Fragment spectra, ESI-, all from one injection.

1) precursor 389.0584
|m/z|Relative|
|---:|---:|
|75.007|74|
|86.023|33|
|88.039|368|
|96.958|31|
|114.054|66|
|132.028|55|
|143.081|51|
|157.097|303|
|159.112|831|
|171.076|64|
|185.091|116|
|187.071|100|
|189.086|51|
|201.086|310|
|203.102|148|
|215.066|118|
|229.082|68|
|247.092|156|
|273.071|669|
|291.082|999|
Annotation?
Best ion formula, uncertain: C10H18N2O12P-. It comes off at 9.8 min. Energy setting: 35.

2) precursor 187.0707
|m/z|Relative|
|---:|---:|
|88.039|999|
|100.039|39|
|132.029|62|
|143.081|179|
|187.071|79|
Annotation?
Best ion formula, uncertain: C7H11N2O4-. This ion alone may not settle the call. Much of the strong signal is not assigned to this ion. It comes off at 9.8 min. Energy setting: 35.

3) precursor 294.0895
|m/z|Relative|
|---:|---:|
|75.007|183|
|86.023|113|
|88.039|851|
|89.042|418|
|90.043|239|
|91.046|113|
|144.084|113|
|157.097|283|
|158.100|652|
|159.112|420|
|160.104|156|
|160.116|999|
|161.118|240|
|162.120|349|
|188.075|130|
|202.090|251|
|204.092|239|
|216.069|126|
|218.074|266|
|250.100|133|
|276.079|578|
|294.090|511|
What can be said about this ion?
Mass differences fit H2O to 276.079, CO2 to 250.100. No confident formula. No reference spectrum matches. It comes off at 9.8 min. Energy setting: 35.

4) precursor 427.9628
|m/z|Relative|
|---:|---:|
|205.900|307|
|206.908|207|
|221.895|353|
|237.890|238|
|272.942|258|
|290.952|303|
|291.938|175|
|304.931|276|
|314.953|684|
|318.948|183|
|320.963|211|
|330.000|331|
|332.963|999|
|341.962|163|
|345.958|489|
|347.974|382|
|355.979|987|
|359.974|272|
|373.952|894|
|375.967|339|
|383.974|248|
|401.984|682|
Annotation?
Reads as inorganic or metal-containing ion. (p = 0.80). It comes off at 9.9 min. Energy setting: 35.

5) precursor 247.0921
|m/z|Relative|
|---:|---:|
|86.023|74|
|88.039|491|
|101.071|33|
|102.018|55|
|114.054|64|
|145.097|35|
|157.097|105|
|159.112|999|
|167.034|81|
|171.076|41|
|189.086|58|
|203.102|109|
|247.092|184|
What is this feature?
The ion is C9H15N2O6-. Much of the strong signal is not assigned to this ion. It comes off at 9.9 min. Energy setting: 35.

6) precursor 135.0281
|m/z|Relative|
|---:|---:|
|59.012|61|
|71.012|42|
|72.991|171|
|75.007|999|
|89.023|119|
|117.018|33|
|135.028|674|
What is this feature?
Mass differences fit CH2O2 to 89.023, C2H4O2 to 75.007. No confident formula. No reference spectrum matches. It comes off at 9.9 min. Energy setting: 35.

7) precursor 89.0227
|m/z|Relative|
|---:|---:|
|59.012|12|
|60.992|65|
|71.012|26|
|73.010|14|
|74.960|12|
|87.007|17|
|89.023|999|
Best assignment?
Mass differences fit H2O to 71.012, C2H4 to 60.992, CH2O to 59.012. No confident formula. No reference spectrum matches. It comes off at 10.0 min. Energy setting: 35.

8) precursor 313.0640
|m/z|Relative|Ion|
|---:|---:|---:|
|86.023|181|CH5NNaO2-|
|86.968|178||
|114.054|575|C3H9NNaO2-|
|126.016|666||
|129.017|140|C3H6NaO4-|
|149.032|155||
|152.031|152||
|154.047|992||
|172.009|158|C2H6NO8-|
|179.078|193||
|198.040|135|C8H8NO5-|
|207.074|121|C8H12N2NaO3-|
|211.069|236|C7H12N2NaO4-|
|215.051|219|C4H11N2O8- (loss of C6H3Na)|
|223.070|279|C8H12N2NaO4- (loss of C2H2O4)|
|225.084|926|C8H14N2NaO4- (loss of C2O4)|
|227.051|162|C5H11N2O8- (loss of C5H3Na)|
|237.048|146|C8H10N2NaO5- (loss of C2H4O3)|
|241.067|904|C6H13N2O8- (loss of C4HNa)|
|267.046|999||
|285.056|224||
|295.040|192||
Best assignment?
The ion is C10H14N2NaO8-. This ion alone may not settle the call. (p = 0.98). It comes off at 10.1 min. Energy setting: 35.

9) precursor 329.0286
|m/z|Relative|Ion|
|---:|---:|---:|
|90.970|41||
|185.970|305||
|187.986|75||
|188.022|39||
|214.002|999||
|216.017|61||
|228.989|40||
|231.029|56|C12H7O5- (loss of C4H2O3)|
|237.017|132||
|239.033|35||
|241.054|49||
|243.028|63|C13H7O5- (loss of C3H2O3)|
|255.029|163||
|257.044|158|C14H9O5- (loss of C2O3)|
|267.029|151||
|269.007|38||
|271.024|49||
|283.023|481||
|285.038|81|C15H9O6- (loss of CO2)|
|301.034|924|C15H9O7- (loss of CO)|
|311.019|282||
|329.030|97|precursor|
What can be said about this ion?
Best ion formula, uncertain: C16H9O8-. The call may need more than this one scan. (p = 0.74). It comes off at 10.1 min. Energy setting: 35.

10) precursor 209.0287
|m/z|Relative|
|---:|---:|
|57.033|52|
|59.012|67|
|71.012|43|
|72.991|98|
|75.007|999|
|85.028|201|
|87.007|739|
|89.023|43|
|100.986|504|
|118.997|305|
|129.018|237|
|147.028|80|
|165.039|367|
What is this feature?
Likely formula C6H10O8 ([M-H]-, ion C6H9O8-). Much of the strong signal is not assigned to this ion. It comes off at 10.1 min. Energy setting: 35.

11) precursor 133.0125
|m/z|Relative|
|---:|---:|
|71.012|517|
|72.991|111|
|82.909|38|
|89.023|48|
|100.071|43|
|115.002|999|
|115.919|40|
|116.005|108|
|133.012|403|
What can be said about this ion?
Mass differences fit H2O to 115.002, C2H4O2 to 72.991. No confident formula. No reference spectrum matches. It comes off at 10.2 min. Energy setting: 35.

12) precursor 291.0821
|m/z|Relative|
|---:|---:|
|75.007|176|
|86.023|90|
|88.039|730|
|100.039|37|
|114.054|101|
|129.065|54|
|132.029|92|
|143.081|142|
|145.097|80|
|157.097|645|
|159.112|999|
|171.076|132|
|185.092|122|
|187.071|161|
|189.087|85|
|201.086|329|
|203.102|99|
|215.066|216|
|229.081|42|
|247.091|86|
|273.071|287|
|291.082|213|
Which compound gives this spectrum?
[M-H]- of C10H16N2O8: EDTA, O=C(O)CN(CCN(CC(=O)O)CC(=O)O)CC(=O)O. It comes off at 10.2 min. Energy setting: 35.

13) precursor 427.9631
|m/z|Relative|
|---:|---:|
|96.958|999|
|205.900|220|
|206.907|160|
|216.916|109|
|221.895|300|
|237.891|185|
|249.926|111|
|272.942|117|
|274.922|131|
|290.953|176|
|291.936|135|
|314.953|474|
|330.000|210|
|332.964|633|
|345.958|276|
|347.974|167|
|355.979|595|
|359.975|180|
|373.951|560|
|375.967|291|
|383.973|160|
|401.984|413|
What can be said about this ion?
Reads as inorganic or metal-containing ion. (p = 0.80). It comes off at 10.2 min. Energy setting: 35.

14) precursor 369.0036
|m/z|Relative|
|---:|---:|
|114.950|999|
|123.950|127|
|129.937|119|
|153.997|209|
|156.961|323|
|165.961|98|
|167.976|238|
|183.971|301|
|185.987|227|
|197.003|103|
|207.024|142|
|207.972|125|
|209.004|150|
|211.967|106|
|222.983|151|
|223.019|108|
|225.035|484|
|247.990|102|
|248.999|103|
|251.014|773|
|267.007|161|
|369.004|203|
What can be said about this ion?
Reads as inorganic or metal-containing ion. A better scan would help confirm this. (p = 0.78). It comes off at 10.3 min. Energy setting: 35.

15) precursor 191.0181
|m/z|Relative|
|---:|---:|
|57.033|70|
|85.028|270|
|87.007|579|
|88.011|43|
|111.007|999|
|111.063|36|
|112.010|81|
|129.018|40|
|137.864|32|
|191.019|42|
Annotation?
The ion is C6H7O7-. A better scan would help confirm this. Much of the strong signal is not assigned to this ion. It comes off at 10.4 min. Energy setting: 35.

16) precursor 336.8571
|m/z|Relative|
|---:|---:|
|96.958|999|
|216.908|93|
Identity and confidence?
Reads as inorganic or metal-containing ion. (p = 0.80). It comes off at 10.4 min. Energy setting: 40.

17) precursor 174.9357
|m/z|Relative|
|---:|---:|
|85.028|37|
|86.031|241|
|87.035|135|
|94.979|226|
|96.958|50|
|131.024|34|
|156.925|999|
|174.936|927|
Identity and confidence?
Reads as inorganic or metal-containing ion. (p = 0.80). It comes off at 10.4 min. Energy setting: 35.

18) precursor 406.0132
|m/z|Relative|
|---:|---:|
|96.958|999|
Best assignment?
Reads as inorganic or metal-containing ion. (p = 0.80). It comes off at 10.4 min. Energy setting: 35.

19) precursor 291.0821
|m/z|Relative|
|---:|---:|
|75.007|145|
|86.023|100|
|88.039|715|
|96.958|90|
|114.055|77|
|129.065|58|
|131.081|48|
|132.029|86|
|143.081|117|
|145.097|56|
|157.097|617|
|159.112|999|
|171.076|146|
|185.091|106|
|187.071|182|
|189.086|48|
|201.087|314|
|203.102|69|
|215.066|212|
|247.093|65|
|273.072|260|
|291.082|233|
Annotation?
[M-H]- of C10H16N2O8: EDTA, O=C(O)CN(CCN(CC(=O)O)CC(=O)O)CC(=O)O. It comes off at 10.6 min. Energy setting: 35.

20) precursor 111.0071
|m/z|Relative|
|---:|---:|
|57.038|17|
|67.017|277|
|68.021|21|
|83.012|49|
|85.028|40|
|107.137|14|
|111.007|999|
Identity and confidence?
Mass differences fit CO to 83.012, CO2 to 67.017. No confident formula. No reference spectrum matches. It comes off at 10.6 min. Energy setting: 35.

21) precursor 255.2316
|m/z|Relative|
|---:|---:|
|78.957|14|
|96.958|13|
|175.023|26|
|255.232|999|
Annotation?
The ion is C16H31O2-. It comes off at 10.8 min. Energy setting: 35.

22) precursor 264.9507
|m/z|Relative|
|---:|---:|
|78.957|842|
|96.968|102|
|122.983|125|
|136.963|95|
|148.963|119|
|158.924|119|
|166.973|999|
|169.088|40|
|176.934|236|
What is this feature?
Tentatively 2,3-Bisphosphoglyceric acid, O=C(O)C(COP(=O)(O)O)OP(=O)(O)O (C3H8O10P2, [M-H]-). It comes off at 10.9 min. Energy setting: 40.

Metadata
Organism or sample type: Mus musculus
MS platform: Thermo Q Exactive Orbitrap
Treatment: 13C-glucose infusion of dam for 3 hours
Time: embryonic day 18
Genotype: wild type dam
Material: maternal serum
Health: normal pregnancy (euglycemic)
Project: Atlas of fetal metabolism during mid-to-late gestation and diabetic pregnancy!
